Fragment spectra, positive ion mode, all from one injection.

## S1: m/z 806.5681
strong (>30%): 184.0724 [C5H15NO4P+] 146.9803 806.5651 [precursor] 623.5036 747.4926 [C43H72O8P+] 803.5435
medium (5-30%): 620.4768 [C37H67NO4P+] 624.5040 748.4998 [C43H73O8P+•] 619.4694 [C34H68O7P+] 804.5457 601.5199 744.4644 185.0746 743.4627 86.0952 [C5H12N+] 598.4909 [C35H69NO4P+] 621.4703
What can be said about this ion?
Likely formula C46H80NO8P ([M+H]+, ion C46H81NO8P+). Class: Glycerophospholipids. A better scan would help confirm this. Eluted at 11.1 min.

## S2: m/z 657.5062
strong (>30%): 657.5052 [precursor]
medium (5-30%): 319.2235
weak (<5%): 375.2482 [C21H36NaO4+] 320.2297 339.2879 655.4981 655.5973 655.5584 495.2612 337.1635 341.3071 221.1097
Identity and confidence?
Tentative composition C39H70NaO6+. Eluted at 11.2 min.

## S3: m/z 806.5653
strong (>30%): 146.9799 184.0723 [C5H15NO4P+] 806.5631 [precursor] 623.5024 747.4942 [C43H72O8P+]
medium (5-30%): 803.5449 744.4642 748.4979 [C43H73O8P+•] 624.5055 601.5201 620.4717 804.5487 602.5251 619.4711 86.0950 [C5H12N+] 745.4590 802.5387 598.4991
What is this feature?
The ion is C46H81NO8P+. Class: Glycerophospholipids. Eluted at 11.3 min.

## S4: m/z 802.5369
strong (>30%): 146.9811 [C2H5NaO4P+] 802.5363 [precursor] 619.4741 743.4606 [C41H69NaO8P+] 184.0721 623.4991
medium (5-30%): 620.4692 747.4895 597.4843 748.5014 86.0967 [C5H12N+] 744.4630 624.5093 598.4907 502.3313 601.5222 602.5210 745.4711 [C41H71NaO8P+]
Which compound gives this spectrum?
Likely formula C44H78NO8P ([M+Na]+, ion C44H78NNaO8P+). Class: Glycerophospholipids. A better scan would help confirm this. Eluted at 11.3 min.

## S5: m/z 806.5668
strong (>30%): 146.9808 [C2H5NaO4P+] 806.5682 [precursor] 184.0721 747.4952 [C41H73NaO8P+] 623.5029 [C41H67O4+] 620.4749 803.5649
medium (5-30%): 748.4918 601.5178 624.5066 744.4664 804.5501 619.4680 86.0959 [C5H12N+] 802.5402 602.5142 [C38H68NO4+] 749.5093 625.5124
Identity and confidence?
Probably PC 36:3, C44H82NO8P, as [M+Na]+. Eluted at 11.3 min.

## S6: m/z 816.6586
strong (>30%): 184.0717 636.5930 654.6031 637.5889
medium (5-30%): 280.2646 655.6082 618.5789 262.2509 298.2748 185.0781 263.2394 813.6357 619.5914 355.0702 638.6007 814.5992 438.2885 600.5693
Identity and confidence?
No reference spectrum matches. Formula: undetermined. Losses from the precursor: C6H10O5 to 654.6031, C6H12O6 to 636.5930. Eluted at 11.4 min.

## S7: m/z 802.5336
strong (>30%): 146.9803 [C2H5NaO4P+] 619.4702 802.5324 [precursor] 743.4648 184.0708 747.4907
medium (5-30%): 623.5012 601.5201 620.4712 744.4646 [C41H70NaO8P+•] 597.4865 748.4915 86.0962 [C5H12N+] 598.4962 502.3253 624.5048 621.4615 800.5787
Annotation?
Likely formula C44H78NO8P ([M+Na]+, ion C44H78NNaO8P+). Class: Glycerophospholipids. Eluted at 11.4 min.

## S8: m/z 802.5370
strong (>30%): 146.9816 [C2H5NaO4P+] 802.5366 [precursor] 619.4675 184.0735 743.4646 623.4972
medium (5-30%): 747.4937 744.4699 [C41H70NaO8P+•] 601.5186 [C39H69O4+] 624.4980 597.4911 620.4712 598.4900 504.3438 86.0975 748.4926 502.3281 799.6472
Annotation?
Likely formula C44H78NO8P ([M+Na]+, ion C44H78NNaO8P+). Class: Glycerophospholipids. Eluted at 11.4 min.

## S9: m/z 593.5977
strong (>30%): 310.3103 [C20H40NO+]
medium (5-30%): 311.3138 327.3358 [C20H43N2O+] 309.3250 [C20H41N2+] 593.5955 [precursor]
weak (<5%): 328.3354 591.3612 209.0854 590.3979 282.2787 312.3285
Identity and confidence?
Likely CCCCCCCCCCCCCCCCCC(=O)NCCNC(=O)CCCCCCCCCCCCCCCCC or a close isomer (C38H76N2O2, [M+H]+). Class: Fatty Acyls. Eluted at 11.8 min.
Ranked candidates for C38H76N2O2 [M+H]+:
  CCCCCCCCCCCCCCCCCC(=O)NCCNC(=O)CCCCCCCCCCCCCCCCC, p=0.75
  not listed, p=0.25

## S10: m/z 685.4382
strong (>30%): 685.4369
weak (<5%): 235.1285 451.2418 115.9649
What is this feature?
Tentative composition C42H63NaO4P+. This ion alone may not settle the call. Eluted at 11.8 min.

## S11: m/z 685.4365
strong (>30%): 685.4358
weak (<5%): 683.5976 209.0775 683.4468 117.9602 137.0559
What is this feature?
Tentative composition C42H63NaO4P+. This ion alone may not settle the call. Eluted at 11.8 min.

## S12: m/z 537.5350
strong (>30%): 282.2788 [C18H36NO+]
medium (5-30%): 299.3052 [C18H39N2O+] 283.2825 281.2952 [C18H37N2+]
weak (<5%): 300.3089 284.2869 537.5320 [precursor] 254.2468 310.3099
What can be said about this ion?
[M+H]+ of C34H68N2O2; a weak lead is N-[2-(hexadecanoylamino)ethyl]hexadecanamide, CCCCCCCCCCCCCCCC(=O)NCCNC(=O)CCCCCCCCCCCCCCC or something close to it. Class: Fatty Acyls. Eluted at 11.9 min.
Ranked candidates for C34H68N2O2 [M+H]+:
  N-[2-(hexadecanoylamino)ethyl]hexadecanamide, CCCCCCCCCCCCCCCC(=O)NCCNC(=O)CCCCCCCCCCCCCCC, p=0.68
  not listed, p=0.32

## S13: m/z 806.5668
strong (>30%): 146.9816 [C2H5NaO4P+] 806.5700 [precursor] 623.5000 747.4967 624.4991 748.4965 [C41H74NaO8P+•]
medium (5-30%): 803.5484 601.5205 749.5104 620.4837 744.4596 804.5591 761.4138 802.5455 184.0712 602.5291 750.5025 625.5043
Best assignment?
Tentative composition C44H82NNaO8P+. Class: Glycerophospholipids. Eluted at 12.0 min.

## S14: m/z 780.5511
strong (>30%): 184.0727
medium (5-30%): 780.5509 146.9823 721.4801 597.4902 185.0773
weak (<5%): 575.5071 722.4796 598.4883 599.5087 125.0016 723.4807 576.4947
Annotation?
Tentative composition C42H80NNaO8P+. Class: Glycerophospholipids. Eluted at 13.0 min.

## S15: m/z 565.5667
strong (>30%): 310.3098 [C20H40NO+] 282.2802
medium (5-30%): 299.3052 [C18H39N2O+] 283.2801 309.3249 [C20H41N2+] 311.3105 565.5692 [precursor] 281.2947 [C18H37N2+] 327.3384 563.3824 328.3401
weak (<5%): 284.2877 562.4102
Identity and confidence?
Tentative composition C36H73N2O2+. This spectrum alone may not be enough to confirm it. Eluted at 13.0 min.
Ranked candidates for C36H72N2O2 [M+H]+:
  N-[2-(hexadecanoylamino)ethyl]octadecanamide, CCCCCCCCCCCCCCCCCC(=O)NCCNC(=O)CCCCCCCCCCCCCCC, p=0.11
  CCCCCCCCCCCCCCCC(=O)NCCN(CC)C(=O)CCCCCCCCCCCCCCC (in silico), p=0.05
  not listed, p=0.84

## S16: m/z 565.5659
strong (>30%): 282.2784 [C18H36NO+] 310.3103 [C20H40NO+]
medium (5-30%): 299.3037 [C18H39N2O+] 327.3359 [C20H43N2O+] 283.2820 309.3246 [C20H41N2+] 281.2942 [C18H37N2+] 311.3131 565.5654 [precursor] 328.3386 300.3092
weak (<5%): 563.3776 284.2894 217.1091 312.3147 562.3884 335.1926 547.5511
Best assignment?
[M+H]+ of C36H72N2O2; a weak lead is N-[2-(hexadecanoylamino)ethyl]octadecanamide, CCCCCCCCCCCCCCCCCC(=O)NCCNC(=O)CCCCCCCCCCCCCCC or something close to it. Class: Fatty Acyls. Eluted at 13.0 min.
Ranked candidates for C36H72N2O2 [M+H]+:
  N-[2-(hexadecanoylamino)ethyl]octadecanamide, CCCCCCCCCCCCCCCCCC(=O)NCCNC(=O)CCCCCCCCCCCCCCC, p=0.43
  not listed, p=0.57

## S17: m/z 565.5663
strong (>30%): 310.3100 [C20H40NO+] 282.2790 [C18H36NO+]
medium (5-30%): 299.3055 [C18H39N2O+] 327.3367 [C20H43N2O+] 311.3131 281.2950 [C18H37N2+] 309.3265 [C20H41N2+] 283.2840 565.5680 [precursor] 300.3091
weak (<5%): 328.3397 284.2893 312.3173 563.3745 177.0884 507.2508 277.1411
What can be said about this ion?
[M+H]+ of C36H72N2O2; a weak lead is N-[2-(hexadecanoylamino)ethyl]octadecanamide, CCCCCCCCCCCCCCCCCC(=O)NCCNC(=O)CCCCCCCCCCCCCCC or something close to it. Class: Fatty Acyls. Eluted at 13.0 min.
Ranked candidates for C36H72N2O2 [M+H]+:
  N-[2-(hexadecanoylamino)ethyl]octadecanamide, CCCCCCCCCCCCCCCCCC(=O)NCCNC(=O)CCCCCCCCCCCCCCC, p=0.43
  not listed, p=0.57

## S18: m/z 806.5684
strong (>30%): 146.9810 [C2H5NaO4P+] 806.5670 [precursor] 623.4992 747.4932 [C41H73NaO8P+] 624.5050 601.5194
medium (5-30%): 748.4972 184.0720 620.4742 602.5247 625.5142 803.5397 744.4699 86.0951 [C5H12N+] 619.4677 749.5015
weak (<5%): 804.5399 621.4832
What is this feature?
Tentative composition C44H82NNaO8P+. Class: Glycerophospholipids. Eluted at 13.1 min.

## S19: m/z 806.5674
strong (>30%): 146.9810 [C2H5NaO4P+] 806.5659 [precursor] 623.5016 747.4921 [C41H73NaO8P+] 624.5036
medium (5-30%): 748.4973 601.5170 184.0724 602.5242 803.5388 620.4701 749.5041 [C41H75NaO8P+] 625.5131 744.4666 804.5468 619.4681 86.0959 [C5H12N+] 598.4889 [C33H70NNaO4P+]
Identity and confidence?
Tentative composition C44H82NNaO8P+. Class: Glycerophospholipids. Eluted at 13.1 min.

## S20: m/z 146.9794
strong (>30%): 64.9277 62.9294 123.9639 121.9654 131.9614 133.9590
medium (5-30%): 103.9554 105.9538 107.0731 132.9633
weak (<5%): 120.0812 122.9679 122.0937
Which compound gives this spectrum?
Likely inorganic or metal-containing ion. Eluted at 13.1 min.

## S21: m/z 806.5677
strong (>30%): 146.9809 [C2H5NaO4P+] 806.5676 [precursor] 623.5015 747.4933 [C41H73NaO8P+] 624.5042
medium (5-30%): 601.5185 [C39H69O4+] 748.4976 184.0724 602.5228 86.0959 [C5H12N+] 625.5108 749.5014 803.5402 620.4725 [C35H68NNaO4P+] 744.4657 804.5430 226.9506 603.5308
Annotation?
Tentative composition C44H82NNaO8P+. Class: Glycerophospholipids. Eluted at 13.2 min.

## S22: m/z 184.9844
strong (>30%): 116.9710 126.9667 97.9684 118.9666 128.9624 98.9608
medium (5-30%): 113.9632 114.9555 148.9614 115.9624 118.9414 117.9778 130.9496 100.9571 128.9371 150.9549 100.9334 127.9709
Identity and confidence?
Likely inorganic or metal-containing ion. Eluted at 13.3 min.

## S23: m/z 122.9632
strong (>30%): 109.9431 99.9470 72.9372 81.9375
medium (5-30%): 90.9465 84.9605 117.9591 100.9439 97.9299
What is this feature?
Likely inorganic or metal-containing ion. Eluted at 13.4 min.

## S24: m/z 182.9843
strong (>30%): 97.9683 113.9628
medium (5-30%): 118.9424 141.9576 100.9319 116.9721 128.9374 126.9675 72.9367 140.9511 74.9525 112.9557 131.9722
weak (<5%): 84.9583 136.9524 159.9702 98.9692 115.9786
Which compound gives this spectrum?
Likely inorganic or metal-containing ion. Eluted at 13.4 min.

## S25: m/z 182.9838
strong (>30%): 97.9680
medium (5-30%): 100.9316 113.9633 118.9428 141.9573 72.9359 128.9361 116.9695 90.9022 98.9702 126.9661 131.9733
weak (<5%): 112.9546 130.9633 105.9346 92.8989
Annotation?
Likely inorganic or metal-containing ion. Eluted at 14.0 min.

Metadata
Source given for the study: food metagenome
MS platform: maXis
Study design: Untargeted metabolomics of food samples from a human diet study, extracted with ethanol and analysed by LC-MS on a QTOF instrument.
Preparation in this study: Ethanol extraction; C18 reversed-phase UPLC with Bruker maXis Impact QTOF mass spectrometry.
Material: food
Method: C18 RP-UPLC, Bruker maXis Impact QTOF
Extract: ethanol
Data set: ONR - Human Diet - QTOF
